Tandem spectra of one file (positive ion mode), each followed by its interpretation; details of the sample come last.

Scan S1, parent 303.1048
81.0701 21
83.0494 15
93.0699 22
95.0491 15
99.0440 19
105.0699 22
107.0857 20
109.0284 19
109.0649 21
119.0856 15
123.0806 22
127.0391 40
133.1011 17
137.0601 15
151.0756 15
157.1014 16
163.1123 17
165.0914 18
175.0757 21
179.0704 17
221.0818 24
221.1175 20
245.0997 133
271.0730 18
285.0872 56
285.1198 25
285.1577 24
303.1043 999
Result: Best ion formula, uncertain: C11H20NaO8+. This scan alone may not settle the call. RT 209 s.
Peak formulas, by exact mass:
  303.1043 = precursor
  245.0997 = C9H18NaO6+ (loss of C2H2O2)
  179.0704 = C10H11O3+
  165.0914 = C10H13O2+
  151.0756 = C9H11O2+
  137.0601 = C8H9O2+
  133.1011 = C10H13+
  127.0391 = C6H7O3+
  123.0806 = C8H11O+
  119.0856 = C9H11+
  109.0649 = C7H9O+
  109.0284 = C6H5O2+
  107.0857 = C8H11+
  105.0699 = C8H9+
  99.0440 = C5H7O2+
  95.0491 = C6H7O+
  93.0699 = C7H9+
  83.0494 = C5H7O+
  81.0701 = C6H9+

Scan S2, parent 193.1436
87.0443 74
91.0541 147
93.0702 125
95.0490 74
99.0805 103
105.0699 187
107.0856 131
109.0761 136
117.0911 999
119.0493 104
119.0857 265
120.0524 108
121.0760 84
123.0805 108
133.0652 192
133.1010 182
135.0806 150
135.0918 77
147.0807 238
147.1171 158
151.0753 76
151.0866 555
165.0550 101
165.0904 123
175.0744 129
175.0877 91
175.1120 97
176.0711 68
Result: Likely formula C9H20O4 ([M+H]+, ion C9H21O4+). RT 209 s.

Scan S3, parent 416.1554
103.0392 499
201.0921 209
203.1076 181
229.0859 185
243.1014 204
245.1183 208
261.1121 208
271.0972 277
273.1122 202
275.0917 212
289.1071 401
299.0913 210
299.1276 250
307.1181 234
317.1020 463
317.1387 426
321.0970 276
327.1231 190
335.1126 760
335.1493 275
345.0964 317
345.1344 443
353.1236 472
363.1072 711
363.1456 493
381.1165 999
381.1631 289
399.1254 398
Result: Likely formula C18H22O10 ([M+NH4]+, ion C18H26NO10+). RT 210 s.
Peak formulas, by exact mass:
  363.1072 = C18H19O8+ (loss of 2 H2O + NH3)
  353.1236 = C17H21O8+ (loss of CH5NO2)
  345.0964 = C18H17O7+ (loss of H9NO3)
  335.1126 = C17H19O7+ (loss of CH7NO3)
  321.0970 = C16H17O7+ (loss of C2H9NO3)
  317.1020 = C17H17O6+ (loss of CH9NO4)
  307.1181 = C16H19O6+
  299.0913 = C17H15O5+
  289.1071 = C16H17O5+
  275.0917 = C15H15O5+
  273.1122 = C16H17O4+
  271.0972 = C16H15O4+
  261.1121 = C15H17O4+
  245.1183 = C15H17O3+
  243.1014 = C15H15O3+
  203.1076 = C13H15O2+
  201.0921 = C13H13O2+
  103.0392 = C4H7O3+

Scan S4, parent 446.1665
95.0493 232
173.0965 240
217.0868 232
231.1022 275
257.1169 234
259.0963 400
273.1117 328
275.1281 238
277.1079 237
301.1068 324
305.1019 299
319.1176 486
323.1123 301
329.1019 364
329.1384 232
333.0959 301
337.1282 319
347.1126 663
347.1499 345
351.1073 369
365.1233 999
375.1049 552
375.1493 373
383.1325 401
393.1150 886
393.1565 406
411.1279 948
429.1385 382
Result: Likely formula C19H24O11 ([M+NH4]+, ion C19H28NO11+). RT 213 s.
Peak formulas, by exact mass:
  429.1385 = C19H25O11+ (loss of NH3)
  411.1279 = C19H23O10+ (loss of H2O + NH3)
  383.1325 = C18H23O9+ (loss of CH5NO2)
  365.1233 = C18H21O8+ (loss of CH7NO3)
  351.1073 = C17H19O8+ (loss of C2H9NO3)
  347.1126 = C18H19O7+ (loss of CH9NO4)
  337.1282 = C17H21O7+
  333.0959 = C17H17O7+
  329.1019 = C18H17O6+
  323.1123 = C16H19O7+
  319.1176 = C17H19O6+
  305.1019 = C16H17O6+
  301.1068 = C17H17O5+
  277.1079 = C15H17O5+
  275.1281 = C16H19O4+
  273.1117 = C16H17O4+
  257.1169 = C16H17O3+
  231.1022 = C14H15O3+
  217.0868 = C13H13O3+
  173.0965 = C12H13O+
  95.0493 = C6H7O+

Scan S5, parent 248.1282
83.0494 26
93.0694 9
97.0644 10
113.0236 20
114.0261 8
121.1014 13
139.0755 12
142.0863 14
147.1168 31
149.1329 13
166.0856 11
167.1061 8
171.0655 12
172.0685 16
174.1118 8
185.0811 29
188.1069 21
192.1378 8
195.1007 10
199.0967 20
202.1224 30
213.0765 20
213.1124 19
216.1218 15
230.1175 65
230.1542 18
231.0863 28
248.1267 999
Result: Neutral losses: H2O to 230.1175, CH2O2 to 202.1224, C2H4O2 to 188.1069. Ranked ion formulas (unconfirmed): C14H18NO3+, score 0.90. Top candidate: [M+H]+ of C14H17NO3. Under C14H18NO3+: assigned ions: 230.1175 C14H16NO2+, 202.1224 C13H16NO+, 192.1378 C12H18NO+, 188.1069 C12H14NO+, 167.1061 C10H15O2+, 166.0856 C9H12NO2+, 149.1329 C11H17+, 147.1168 C11H15+, 142.0863 C7H12NO2+, 139.0755 C8H11O2+, 121.1014 C9H13+, 113.0236 C5H5O3+, 97.0644 C6H9O+, 93.0694 C7H9+, 83.0494 C5H7O+. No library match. RT 213 s.

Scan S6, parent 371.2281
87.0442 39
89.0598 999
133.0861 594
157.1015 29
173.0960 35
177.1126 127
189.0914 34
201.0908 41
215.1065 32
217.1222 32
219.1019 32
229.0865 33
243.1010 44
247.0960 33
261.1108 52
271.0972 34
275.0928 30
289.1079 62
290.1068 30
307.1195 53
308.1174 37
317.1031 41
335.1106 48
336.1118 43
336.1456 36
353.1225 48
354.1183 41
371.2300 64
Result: Tentatively Octaethylene glycol, OCCOCCOCCOCCOCCOCCOCCOCCO (C16H34O9, [M+H]+). RT 216 s.
Peak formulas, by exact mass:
  371.2300 = precursor
  201.0908 = C13H13O2+
  177.1126 = C8H17O4+
  133.0861 = C6H13O3+
  89.0598 = C4H9O2+
Candidates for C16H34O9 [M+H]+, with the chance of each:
  Octaethylene glycol, OCCOCCOCCOCCOCCOCCOCCOCCO: 0.64
  none of these: 0.36

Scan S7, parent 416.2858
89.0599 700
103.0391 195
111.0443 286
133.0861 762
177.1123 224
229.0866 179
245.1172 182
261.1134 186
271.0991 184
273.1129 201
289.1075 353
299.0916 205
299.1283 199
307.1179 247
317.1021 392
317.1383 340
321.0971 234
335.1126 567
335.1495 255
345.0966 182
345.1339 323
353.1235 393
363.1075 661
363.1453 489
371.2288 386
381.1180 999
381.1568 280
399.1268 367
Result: Best ion formula, uncertain: C18H42NO9+. This scan alone may not settle the call. Some main peaks are unassigned, so the spectrum may be mixed. RT 217 s.

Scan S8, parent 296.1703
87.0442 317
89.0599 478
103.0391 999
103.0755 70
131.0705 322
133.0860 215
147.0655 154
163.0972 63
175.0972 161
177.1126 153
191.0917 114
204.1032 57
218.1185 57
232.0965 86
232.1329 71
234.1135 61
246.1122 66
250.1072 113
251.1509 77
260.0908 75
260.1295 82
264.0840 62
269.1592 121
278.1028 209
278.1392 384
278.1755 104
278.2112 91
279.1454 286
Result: Tentatively 1,4,7,10,13,16-hexaoxacyclooctadecan-2-one, O=C1COCCOCCOCCOCCOCCO1 (C12H22O7, [M+NH4]+). RT 219 s.
Peak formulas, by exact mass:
  279.1454 = C12H23O7+ (loss of NH3)
  269.1592 = C11H25O7+ (loss of HCN)
  191.0917 = C8H15O5+
  177.1126 = C8H17O4+
  175.0972 = C8H15O4+
  163.0972 = C7H15O4+
  147.0655 = C6H11O4+
  133.0860 = C6H13O3+
  131.0705 = C6H11O3+
  103.0755 = C5H11O2+
  103.0391 = C4H7O3+
  89.0599 = C4H9O2+
  87.0442 = C4H7O2+
Candidates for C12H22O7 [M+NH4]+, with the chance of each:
  1,4,7,10,13,16-hexaoxacyclooctadecan-2-one, O=C1COCCOCCOCCOCCOCCO1: 0.63
  none of these: 0.37

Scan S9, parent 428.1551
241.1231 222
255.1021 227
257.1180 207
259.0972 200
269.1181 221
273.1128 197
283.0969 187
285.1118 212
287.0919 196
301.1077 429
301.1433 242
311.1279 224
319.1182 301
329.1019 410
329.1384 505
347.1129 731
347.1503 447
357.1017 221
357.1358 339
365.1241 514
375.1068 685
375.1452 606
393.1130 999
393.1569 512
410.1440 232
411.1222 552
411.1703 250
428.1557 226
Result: The ion is C19H26NO10+. RT 220 s.
Peak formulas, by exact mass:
  428.1557 = precursor
  410.1440 = C19H24NO9+ (loss of H2O)
  375.1068 = C19H19O8+ (loss of 2 H2O + NH3)
  365.1241 = C18H21O8+ (loss of CH5NO2)
  347.1129 = C18H19O7+ (loss of CH7NO3)
  329.1019 = C18H17O6+ (loss of CH9NO4)
  319.1182 = C17H19O6+
  301.1433 = C18H21O4+
  301.1077 = C17H17O5+
  287.0919 = C16H15O5+
  285.1118 = C17H17O4+
  283.0969 = C17H15O4+
  273.1128 = C16H17O4+
  269.1181 = C17H17O3+
  259.0972 = C15H15O4+
  257.1180 = C16H17O3+
  255.1021 = C16H15O3+
  241.1231 = C16H17O2+

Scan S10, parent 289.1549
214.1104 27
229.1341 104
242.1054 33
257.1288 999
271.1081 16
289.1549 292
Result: Tentatively COC(=O)c1ccc(C)cc1C1=NC(C)(C(C)C)C(=O)N1 (C16H20N2O3, [M+H]+). RT 222 s.
Peak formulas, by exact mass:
  289.1549 = precursor
  257.1288 = C15H17N2O2+ (loss of CH4O)
  229.1341 = C14H17N2O+ (loss of C2H4O2)
Candidates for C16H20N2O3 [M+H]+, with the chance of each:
  COC(=O)c1ccc(C)cc1C1=NC(C)(C(C)C)C(=O)N1: 0.62
  Imazamethabenz methyl (meta), COC(=O)c1cc(C)ccc1C1=NC(C)(C(C)C)C(=O)N1: 0.16
  Rollipyrrole, C=CC1=C(C)C(=O)NC1(C=C1NC(=O)C(CC)=C1C)OC: 0.06
  CCC1=C(C)C(=O)NC1=Cc1[nH]c(C)c(C(=O)OC)c1C: 0.04
  none of these: 0.12

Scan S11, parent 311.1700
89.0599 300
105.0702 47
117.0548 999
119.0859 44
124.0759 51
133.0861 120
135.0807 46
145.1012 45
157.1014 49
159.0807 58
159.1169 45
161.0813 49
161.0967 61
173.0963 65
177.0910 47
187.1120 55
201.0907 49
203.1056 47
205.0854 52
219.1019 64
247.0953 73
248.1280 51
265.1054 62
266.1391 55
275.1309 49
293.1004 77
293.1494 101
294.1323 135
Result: [M+H]+ of C13H26O8; a weak lead is COC(=O)COCCOCCOCCOCCOCCO or something close to it. RT 226 s.
Peak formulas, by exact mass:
  177.0910 = C11H13O2+
  161.0967 = C11H13O+
  161.0813 = C7H13O4+
  159.1169 = C12H15+
  159.0807 = C11H11O+
  157.1014 = C12H13+
  145.1012 = C11H13+
  135.0807 = C9H11O+
  133.0861 = C6H13O3+
  119.0859 = C9H11+
  117.0548 = C5H9O3+
  105.0702 = C8H9+
  89.0599 = C4H9O2+
Candidates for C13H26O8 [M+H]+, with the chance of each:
  COC(=O)COCCOCCOCCOCCOCCO: 0.21
  none of these: 0.79

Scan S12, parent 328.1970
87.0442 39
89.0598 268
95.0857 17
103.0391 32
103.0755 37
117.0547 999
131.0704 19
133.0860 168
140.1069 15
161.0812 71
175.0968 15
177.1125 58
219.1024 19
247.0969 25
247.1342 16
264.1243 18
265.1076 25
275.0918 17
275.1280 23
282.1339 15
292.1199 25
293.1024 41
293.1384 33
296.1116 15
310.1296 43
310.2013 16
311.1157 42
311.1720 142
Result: [M+NH4]+ of C13H26O8; a weak lead is COC(=O)COCCOCCOCCOCCOCCO or something close to it. RT 227 s.
Peak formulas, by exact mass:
  177.1125 = C8H17O4+
  161.0812 = C7H13O4+
  133.0860 = C6H13O3+
  117.0547 = C5H9O3+
  89.0598 = C4H9O2+
Candidates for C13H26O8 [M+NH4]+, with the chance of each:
  COC(=O)COCCOCCOCCOCCOCCO: 0.24
  none of these: 0.76

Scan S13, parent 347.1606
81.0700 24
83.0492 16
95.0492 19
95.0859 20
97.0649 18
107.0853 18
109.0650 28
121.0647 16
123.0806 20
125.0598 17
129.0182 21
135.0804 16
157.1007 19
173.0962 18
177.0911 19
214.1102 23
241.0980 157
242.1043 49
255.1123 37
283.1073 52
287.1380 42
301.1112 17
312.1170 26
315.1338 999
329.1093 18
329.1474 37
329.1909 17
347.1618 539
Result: [M+H]+ of C18H22N2O5; a weak lead is COc1cc(-c2nc3c(n2O)C(=O)CC(C)(C)C3)cc(OC)c1OC or something close to it. RT 227 s.
Peak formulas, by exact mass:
  347.1618 = precursor
  315.1338 = C17H19N2O4+ (loss of CH4O)
  283.1073 = C16H15N2O3+ (loss of C2H8O2)
  241.0980 = C14H13N2O2+

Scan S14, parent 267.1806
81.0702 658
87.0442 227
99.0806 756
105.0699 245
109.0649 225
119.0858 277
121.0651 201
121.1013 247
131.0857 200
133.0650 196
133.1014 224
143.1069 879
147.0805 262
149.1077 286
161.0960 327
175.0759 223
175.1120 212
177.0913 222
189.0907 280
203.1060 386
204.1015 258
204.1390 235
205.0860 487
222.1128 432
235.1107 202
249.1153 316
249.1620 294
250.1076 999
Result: Fragments with one fitting formula: 149.1077 C9H13N2+. No formula scored well. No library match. RT 228 s.

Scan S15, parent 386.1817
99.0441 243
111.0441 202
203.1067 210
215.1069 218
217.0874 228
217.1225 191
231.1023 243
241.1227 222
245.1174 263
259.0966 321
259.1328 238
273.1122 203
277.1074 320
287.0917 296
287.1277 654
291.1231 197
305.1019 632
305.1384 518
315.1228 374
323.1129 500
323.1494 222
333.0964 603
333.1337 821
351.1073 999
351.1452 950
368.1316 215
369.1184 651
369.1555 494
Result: Likely formula C18H24O8 ([M+NH4]+, ion C18H28NO8+). RT 228 s.
Peak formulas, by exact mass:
  369.1555 = C18H25O8+ (loss of NH3)
  351.1452 = C18H23O7+ (loss of H2O + NH3)
  333.1337 = C18H21O6+ (loss of 2 H2O + NH3)
  323.1494 = C17H23O6+ (loss of CH5NO2)
  323.1129 = C16H19O7+ (loss of C2H9NO)
  315.1228 = C18H19O5+ (loss of H9NO3)
  305.1384 = C17H21O5+ (loss of CH7NO3)
  305.1019 = C16H17O6+ (loss of C2H11NO2)
  291.1231 = C16H19O5+ (loss of C2H9NO3)
  287.1277 = C17H19O4+ (loss of CH9NO4)
  287.0917 = C16H15O5+ (loss of C2H13NO3)
  277.1074 = C15H17O5+
  273.1122 = C16H17O4+
  259.1328 = C16H19O3+
  259.0966 = C15H15O4+
  245.1174 = C15H17O3+
  241.1227 = C16H17O2+
  217.1225 = C14H17O2+
  203.1067 = C13H15O2+
  111.0441 = C6H7O2+
  99.0441 = C5H7O2+

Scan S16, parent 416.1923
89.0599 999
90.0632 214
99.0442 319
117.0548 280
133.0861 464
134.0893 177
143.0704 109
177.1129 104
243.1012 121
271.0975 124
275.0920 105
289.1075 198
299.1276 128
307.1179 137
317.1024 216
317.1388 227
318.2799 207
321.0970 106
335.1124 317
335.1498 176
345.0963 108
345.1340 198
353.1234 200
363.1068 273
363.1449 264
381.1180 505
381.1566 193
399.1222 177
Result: Likely formula C19H26O9 ([M+NH4]+, ion C19H30NO9+). This scan alone may not settle the call. RT 229 s.
Peak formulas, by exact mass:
  381.1566 = C19H25O8+ (loss of H2O + NH3)
  363.1449 = C19H23O7+ (loss of 2 H2O + NH3)
  353.1234 = C17H21O8+ (loss of C2H9NO)
  345.1340 = C19H21O6+ (loss of H9NO3)
  335.1498 = C18H23O6+ (loss of CH7NO3)
  335.1124 = C17H19O7+ (loss of C2H11NO2)
  321.0970 = C16H17O7+ (loss of C3H13NO2)
  317.1388 = C18H21O5+ (loss of CH9NO4)
  317.1024 = C17H17O6+ (loss of C2H13NO3)
  307.1179 = C16H19O6+
  299.1276 = C18H19O4+
  289.1075 = C16H17O5+
  271.0975 = C16H15O4+
  177.1129 = C8H17O4+
  143.0704 = C7H11O3+
  133.0861 = C6H13O3+
  117.0548 = C5H9O3+
  99.0442 = C5H7O2+
  89.0599 = C4H9O2+

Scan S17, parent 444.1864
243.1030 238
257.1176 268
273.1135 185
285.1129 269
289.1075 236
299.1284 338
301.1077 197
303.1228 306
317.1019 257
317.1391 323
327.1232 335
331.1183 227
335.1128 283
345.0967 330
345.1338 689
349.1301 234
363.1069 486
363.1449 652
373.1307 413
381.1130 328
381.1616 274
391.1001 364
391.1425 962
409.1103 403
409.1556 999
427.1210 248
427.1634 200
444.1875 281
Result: Likely formula C20H26O10 ([M+NH4]+, ion C20H30NO10+). RT 230 s.
Peak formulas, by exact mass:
  444.1875 = precursor
  363.1449 = C19H23O7+ (loss of CH7NO3)
  363.1069 = C18H19O8+ (loss of C2H11NO2)
  349.1301 = C18H21O7+ (loss of C2H9NO3)
  345.1338 = C19H21O6+ (loss of CH9NO4)
  345.0967 = C18H17O7+ (loss of C2H13NO3)
  335.1128 = C17H19O7+
  331.1183 = C18H19O6+
  327.1232 = C19H19O5+
  317.1391 = C18H21O5+
  317.1019 = C17H17O6+
  303.1228 = C17H19O5+
  301.1077 = C17H17O5+
  299.1284 = C18H19O4+
  285.1129 = C17H17O4+
  243.1030 = C15H15O3+

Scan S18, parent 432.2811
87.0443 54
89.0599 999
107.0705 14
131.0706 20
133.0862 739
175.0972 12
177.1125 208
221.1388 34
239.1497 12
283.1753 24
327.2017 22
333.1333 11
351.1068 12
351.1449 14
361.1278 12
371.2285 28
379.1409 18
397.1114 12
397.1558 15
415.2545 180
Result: Likely Nonaethylene glycol, OCCOCCOCCOCCOCCOCCOCCOCCOCCO (C18H38O10, [M+NH4]+). Likely class: Organooxygen compounds. RT 232 s.
Peak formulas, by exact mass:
  415.2545 = C18H39O10+ (loss of NH3)
  177.1125 = C8H17O4+ (*CCOCCOCCOCCO)
  133.0862 = C6H13O3+ (*CCOCCOCCO)
  89.0599 = C4H9O2+ (*CCOCCO)
  87.0443 = C4H7O2+
Candidates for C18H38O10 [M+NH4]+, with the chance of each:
  Nonaethylene glycol, OCCOCCOCCOCCOCCOCCOCCOCCOCCO: 0.88
  none of these: 0.12

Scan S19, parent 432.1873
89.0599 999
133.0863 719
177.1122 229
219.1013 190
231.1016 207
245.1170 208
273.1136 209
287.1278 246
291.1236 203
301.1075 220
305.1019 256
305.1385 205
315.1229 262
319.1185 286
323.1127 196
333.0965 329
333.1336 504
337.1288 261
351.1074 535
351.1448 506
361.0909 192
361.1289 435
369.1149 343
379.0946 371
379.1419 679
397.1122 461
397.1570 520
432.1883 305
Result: Best ion formula, uncertain: C19H30NO10+. This scan alone may not settle the call. RT 234 s.
Peak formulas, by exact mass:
  432.1883 = precursor
  361.1289 = C19H21O7+ (loss of H9NO3)
  351.1448 = C18H23O7+ (loss of CH7NO3)
  351.1074 = C17H19O8+ (loss of C2H11NO2)
  337.1288 = C17H21O7+ (loss of C2H9NO3)
  333.1336 = C18H21O6+ (loss of CH9NO4)
  333.0965 = C17H17O7+ (loss of C2H13NO3)
  323.1127 = C16H19O7+
  319.1185 = C17H19O6+
  315.1229 = C18H19O5+
  305.1385 = C17H21O5+
  305.1019 = C16H17O6+
  301.1075 = C17H17O5+
  291.1236 = C16H19O5+
  287.1278 = C17H19O4+
  273.1136 = C16H17O4+
  231.1016 = C14H15O3+
  219.1013 = C13H15O3+
  177.1122 = C8H17O4+
  133.0863 = C6H13O3+
  89.0599 = C4H9O2+

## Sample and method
Source given for the study: Coral reef
Setting: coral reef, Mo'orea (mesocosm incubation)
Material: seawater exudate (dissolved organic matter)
Dataset: IIN - Coral Reef Metabolites Moorea
Keywords: GNPS, iin, coral reef, Moorea
